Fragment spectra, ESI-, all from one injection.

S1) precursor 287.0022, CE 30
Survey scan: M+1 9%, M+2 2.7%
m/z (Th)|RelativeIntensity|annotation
68.994|36|CF3-
112.984|100|C2F3O2-
Assignment: [M+CF3COO]- of C6H6O6; best candidate, uncertain: Dehydroascorbic acid, O=C1OC(C(O)CO)C(=O)C1=O. Another ion of the same compound would help confirm this. (p = 0.66). tR 77 s.

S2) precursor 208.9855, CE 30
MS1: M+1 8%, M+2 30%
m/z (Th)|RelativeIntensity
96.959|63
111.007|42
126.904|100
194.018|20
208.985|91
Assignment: Best ion formula, uncertain: C6H6ClO6-. Another ion of the same compound would help confirm this. tR 78 s.

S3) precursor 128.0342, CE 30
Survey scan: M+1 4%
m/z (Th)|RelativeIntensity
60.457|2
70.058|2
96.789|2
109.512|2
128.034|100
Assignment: Best ion formula, uncertain: C5H6NO3-. This scan alone may not settle the call. tR 78 s.

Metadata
Organism or sample type: Arabidopsis thaliana
Instrument: Thermo Q Exactive HF hybrid Orbitrap
Sample: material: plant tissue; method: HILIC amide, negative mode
Title: Arabidopsis Nit1 knockout metabolomics
